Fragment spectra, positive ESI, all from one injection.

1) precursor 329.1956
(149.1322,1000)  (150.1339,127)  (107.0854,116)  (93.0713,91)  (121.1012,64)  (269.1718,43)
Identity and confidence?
Ion C17H29O6+, likely [M+H]+ of C17H28O6; structure open. Likely class: Carboxylic acids and derivatives. (p = 0.89). tR 314 s.
Assigned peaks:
107.0854 = C8H11+
121.1012 = C9H13+
149.1322 = C11H17+ (loss of C6H12O6)

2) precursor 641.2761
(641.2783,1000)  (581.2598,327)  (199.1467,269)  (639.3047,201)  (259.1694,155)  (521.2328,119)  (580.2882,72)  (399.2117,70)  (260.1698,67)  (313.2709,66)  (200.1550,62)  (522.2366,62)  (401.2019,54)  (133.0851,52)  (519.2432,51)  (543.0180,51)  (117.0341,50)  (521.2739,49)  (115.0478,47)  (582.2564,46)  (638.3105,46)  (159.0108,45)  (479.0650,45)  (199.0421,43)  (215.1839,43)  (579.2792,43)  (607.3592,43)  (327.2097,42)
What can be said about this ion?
Best ion formula, uncertain: C29H46NaO14+. This scan alone may not settle the call. (p = 0.70). tR 315 s.
Assigned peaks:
117.0341 = C8H5O+
199.1467 = C15H19+
200.1550 = C15H20+•
259.1694 = C17H23O2+
399.2117 = C22H32NaO5+
401.2019 = C16H33O11+
521.2328 = C25H38NaO10+ (loss of C4H8O4)
579.2792 = C28H44NaO11+ (loss of CH2O3)
581.2598 = C29H41O12+ (loss of H5NaO2)
641.2783 = precursor

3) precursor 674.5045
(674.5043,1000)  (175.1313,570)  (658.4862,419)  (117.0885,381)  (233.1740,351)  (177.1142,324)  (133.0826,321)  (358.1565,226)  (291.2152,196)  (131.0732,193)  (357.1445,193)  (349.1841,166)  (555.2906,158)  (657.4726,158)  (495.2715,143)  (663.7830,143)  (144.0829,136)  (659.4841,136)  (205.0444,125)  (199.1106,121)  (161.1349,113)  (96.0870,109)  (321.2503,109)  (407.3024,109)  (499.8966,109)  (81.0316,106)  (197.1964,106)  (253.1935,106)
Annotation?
Best ion formula, uncertain: C33H72NO12+. This scan alone may not settle the call. tR 316 s.

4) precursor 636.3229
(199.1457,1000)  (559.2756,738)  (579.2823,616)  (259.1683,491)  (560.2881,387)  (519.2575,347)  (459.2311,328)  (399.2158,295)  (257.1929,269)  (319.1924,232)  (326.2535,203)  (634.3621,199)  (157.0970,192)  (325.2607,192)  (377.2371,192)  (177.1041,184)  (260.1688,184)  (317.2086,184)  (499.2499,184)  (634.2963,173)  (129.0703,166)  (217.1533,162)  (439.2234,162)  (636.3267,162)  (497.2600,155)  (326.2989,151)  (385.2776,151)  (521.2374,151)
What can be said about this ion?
Best ion formula, uncertain: C29H50NO14+. Another ion of the same compound would help confirm this. tR 316 s.

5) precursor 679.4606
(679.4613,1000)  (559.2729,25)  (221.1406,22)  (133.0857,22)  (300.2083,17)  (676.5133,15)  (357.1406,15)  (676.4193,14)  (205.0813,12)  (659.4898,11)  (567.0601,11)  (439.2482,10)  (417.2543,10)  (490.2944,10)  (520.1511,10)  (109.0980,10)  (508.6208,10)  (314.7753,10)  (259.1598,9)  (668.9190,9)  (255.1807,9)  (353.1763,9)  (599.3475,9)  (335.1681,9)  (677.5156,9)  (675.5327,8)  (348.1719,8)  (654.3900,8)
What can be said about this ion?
Best ion formula, uncertain: C33H68NaO12+. Another ion of the same compound would help confirm this. tR 317 s.

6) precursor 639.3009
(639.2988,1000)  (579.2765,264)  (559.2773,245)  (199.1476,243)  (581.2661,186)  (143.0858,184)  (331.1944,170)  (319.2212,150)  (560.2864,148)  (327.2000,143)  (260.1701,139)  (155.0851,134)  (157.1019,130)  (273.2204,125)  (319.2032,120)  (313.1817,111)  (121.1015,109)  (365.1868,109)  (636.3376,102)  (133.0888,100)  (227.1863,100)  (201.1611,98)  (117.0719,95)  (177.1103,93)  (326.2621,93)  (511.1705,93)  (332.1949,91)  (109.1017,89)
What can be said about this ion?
Best ion formula, uncertain: C30H48NaO13+. This scan alone may not settle the call. tR 318 s.

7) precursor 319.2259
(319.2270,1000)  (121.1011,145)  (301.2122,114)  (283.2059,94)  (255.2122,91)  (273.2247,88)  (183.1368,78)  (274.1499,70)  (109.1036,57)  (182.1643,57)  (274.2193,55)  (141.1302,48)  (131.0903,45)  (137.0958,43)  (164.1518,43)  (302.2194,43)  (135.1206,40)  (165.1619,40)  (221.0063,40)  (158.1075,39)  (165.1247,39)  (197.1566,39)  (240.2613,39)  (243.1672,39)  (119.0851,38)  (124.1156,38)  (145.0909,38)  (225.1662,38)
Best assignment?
The ion is C20H31O3+. tR 318 s.

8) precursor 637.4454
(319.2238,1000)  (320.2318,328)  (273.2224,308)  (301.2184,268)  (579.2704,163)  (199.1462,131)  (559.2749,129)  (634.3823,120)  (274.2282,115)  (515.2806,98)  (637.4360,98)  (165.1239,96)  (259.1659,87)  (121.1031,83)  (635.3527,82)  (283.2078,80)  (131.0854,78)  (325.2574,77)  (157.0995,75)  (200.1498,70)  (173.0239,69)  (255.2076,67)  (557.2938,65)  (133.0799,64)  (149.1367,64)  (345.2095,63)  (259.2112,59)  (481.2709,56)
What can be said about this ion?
Best ion formula, uncertain: C40H61O6+. This scan alone may not settle the call. tR 318 s.

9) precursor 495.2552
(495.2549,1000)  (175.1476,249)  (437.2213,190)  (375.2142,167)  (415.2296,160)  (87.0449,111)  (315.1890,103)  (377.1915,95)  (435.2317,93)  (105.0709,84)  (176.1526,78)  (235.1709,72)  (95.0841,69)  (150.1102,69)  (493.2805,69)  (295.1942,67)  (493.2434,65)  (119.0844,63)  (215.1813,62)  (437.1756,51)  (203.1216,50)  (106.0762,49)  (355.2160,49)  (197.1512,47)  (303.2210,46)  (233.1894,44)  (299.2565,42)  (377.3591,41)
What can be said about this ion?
Best ion formula, uncertain: C24H40NaO9+. This scan alone may not settle the call. tR 320 s.

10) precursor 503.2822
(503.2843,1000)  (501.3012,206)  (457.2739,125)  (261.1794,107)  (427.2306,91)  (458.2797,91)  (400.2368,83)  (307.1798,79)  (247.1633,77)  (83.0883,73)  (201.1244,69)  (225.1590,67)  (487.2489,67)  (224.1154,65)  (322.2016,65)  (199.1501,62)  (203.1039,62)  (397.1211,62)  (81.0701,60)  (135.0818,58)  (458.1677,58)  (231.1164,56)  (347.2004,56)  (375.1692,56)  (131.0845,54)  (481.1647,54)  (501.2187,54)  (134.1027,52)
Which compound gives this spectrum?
Mass differences fit CH2O2 to 457.2739. Small ions: 131.0845 C10H11+, 81.0701 C6H9+. tR 320 s.

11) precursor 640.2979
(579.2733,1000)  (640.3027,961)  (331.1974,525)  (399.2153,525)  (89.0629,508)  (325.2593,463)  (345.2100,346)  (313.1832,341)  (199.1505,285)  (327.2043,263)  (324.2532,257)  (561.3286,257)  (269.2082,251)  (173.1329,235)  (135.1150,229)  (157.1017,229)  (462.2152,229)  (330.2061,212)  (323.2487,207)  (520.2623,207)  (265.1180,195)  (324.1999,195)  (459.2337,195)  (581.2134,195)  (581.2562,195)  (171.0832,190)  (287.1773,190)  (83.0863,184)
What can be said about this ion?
Small ions: 173.1329 C13H17+, 157.1017 C12H13+, 83.0863 C6H11+. tR 321 s.

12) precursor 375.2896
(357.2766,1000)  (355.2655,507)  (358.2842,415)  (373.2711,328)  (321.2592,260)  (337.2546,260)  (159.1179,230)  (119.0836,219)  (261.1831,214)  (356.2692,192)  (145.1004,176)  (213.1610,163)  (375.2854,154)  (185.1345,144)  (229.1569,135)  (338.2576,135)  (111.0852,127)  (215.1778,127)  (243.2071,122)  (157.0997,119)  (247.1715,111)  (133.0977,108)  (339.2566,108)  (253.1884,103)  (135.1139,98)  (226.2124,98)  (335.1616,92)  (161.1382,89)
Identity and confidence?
The ion is C24H39O3+. tR 322 s.

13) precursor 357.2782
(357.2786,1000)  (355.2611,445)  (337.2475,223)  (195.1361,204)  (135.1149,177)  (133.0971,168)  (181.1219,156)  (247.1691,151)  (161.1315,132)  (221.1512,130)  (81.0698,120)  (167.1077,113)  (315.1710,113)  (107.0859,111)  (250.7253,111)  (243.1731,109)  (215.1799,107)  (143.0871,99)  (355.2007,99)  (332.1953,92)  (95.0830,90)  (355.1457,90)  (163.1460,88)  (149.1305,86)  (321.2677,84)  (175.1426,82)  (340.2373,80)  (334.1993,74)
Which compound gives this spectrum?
The ion is C24H37O2+. tR 323 s.

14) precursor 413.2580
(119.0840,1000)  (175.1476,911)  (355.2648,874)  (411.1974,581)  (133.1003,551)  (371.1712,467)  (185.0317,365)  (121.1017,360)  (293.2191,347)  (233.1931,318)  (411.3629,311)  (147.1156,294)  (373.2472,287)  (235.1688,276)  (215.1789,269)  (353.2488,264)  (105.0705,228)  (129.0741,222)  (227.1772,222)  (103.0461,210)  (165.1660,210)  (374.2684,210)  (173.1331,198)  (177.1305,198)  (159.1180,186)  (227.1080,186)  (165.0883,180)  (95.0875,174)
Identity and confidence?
Mass differences fit C6H12O6 to 233.1931. Small ions: 173.1331 C13H17+, 121.1017 C9H13+, 105.0705 C8H9+. tR 323 s.

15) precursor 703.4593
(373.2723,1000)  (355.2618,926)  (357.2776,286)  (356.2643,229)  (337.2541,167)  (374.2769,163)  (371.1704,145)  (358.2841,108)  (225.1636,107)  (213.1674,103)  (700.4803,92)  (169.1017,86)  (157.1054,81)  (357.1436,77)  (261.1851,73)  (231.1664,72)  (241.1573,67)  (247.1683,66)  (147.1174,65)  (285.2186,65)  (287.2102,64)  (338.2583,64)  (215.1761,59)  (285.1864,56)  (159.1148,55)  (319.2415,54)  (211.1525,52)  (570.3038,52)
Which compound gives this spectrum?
Small ions: 169.1017 C13H13+, 147.1174 C11H15+. tR 323 s.

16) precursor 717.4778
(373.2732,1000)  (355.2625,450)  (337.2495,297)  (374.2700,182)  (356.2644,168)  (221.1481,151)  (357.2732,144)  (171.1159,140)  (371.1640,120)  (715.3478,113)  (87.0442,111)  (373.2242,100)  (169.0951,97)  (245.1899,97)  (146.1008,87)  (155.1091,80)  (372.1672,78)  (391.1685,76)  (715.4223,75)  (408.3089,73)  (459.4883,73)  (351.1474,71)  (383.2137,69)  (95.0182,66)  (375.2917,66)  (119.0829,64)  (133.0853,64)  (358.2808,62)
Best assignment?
Small ions: 171.1159 C13H15+, 87.0442 C4H7O2+. tR 324 s.

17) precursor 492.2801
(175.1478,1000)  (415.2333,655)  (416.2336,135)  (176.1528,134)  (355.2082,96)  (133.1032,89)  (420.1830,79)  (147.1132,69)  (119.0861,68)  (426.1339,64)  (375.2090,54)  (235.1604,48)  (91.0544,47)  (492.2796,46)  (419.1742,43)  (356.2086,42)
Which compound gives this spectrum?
Ion C23H42NO10+, likely [M+NH4]+ of C23H38O10; structure open. This scan alone may not settle the call. (p = 0.87). tR 325 s.
Assigned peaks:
91.0544 = C7H7+
119.0861 = C9H11+
175.1478 = C13H19+
415.2333 = C21H35O8+ (loss of C2H7NO2)
420.1830 = C18H30NO10+ (loss of C5H12)
492.2796 = precursor

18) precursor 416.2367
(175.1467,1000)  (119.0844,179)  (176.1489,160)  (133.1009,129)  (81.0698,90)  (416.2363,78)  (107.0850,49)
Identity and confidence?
[M+H]+ of C23H33N3O2S; best candidate, uncertain: Cc1cc(C(C)(C)C)cc(C)c1CN1CCN(c2ccc(S(N)(=O)=O)cc2)CC1. (p = 0.51). tR 326 s.
Assigned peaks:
81.0698 = C6H9+
107.0850 = C8H11+
119.0844 = C9H11+
175.1467 = C13H19+
416.2363 = precursor
Structure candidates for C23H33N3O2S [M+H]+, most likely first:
Cc1cc(C(C)(C)C)cc(C)c1CN1CCN(c2ccc(S(N)(=O)=O)cc2)CC1: 0.51
none of these: 0.49

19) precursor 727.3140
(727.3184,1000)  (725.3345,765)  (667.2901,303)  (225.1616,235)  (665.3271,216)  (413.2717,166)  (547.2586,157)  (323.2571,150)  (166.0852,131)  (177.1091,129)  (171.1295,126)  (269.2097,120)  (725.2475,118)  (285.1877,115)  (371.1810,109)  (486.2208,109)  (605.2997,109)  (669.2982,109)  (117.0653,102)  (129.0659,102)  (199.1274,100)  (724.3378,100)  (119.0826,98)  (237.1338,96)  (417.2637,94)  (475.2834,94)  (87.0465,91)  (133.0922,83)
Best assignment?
Best ion formula, uncertain: C33H52NaO16+. This scan alone may not settle the call. tR 326 s.

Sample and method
Species: Homo sapiens
MS platform: maXis impact HD
Study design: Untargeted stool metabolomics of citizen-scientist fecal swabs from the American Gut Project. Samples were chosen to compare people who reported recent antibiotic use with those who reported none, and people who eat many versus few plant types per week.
Extract: 90% ethanol-water
Material: stool (fecal swab)
Method: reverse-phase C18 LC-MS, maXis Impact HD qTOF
Study: American Gut Phase 1 - Metabolomics
Tags: human, stool, fecal, metabolome
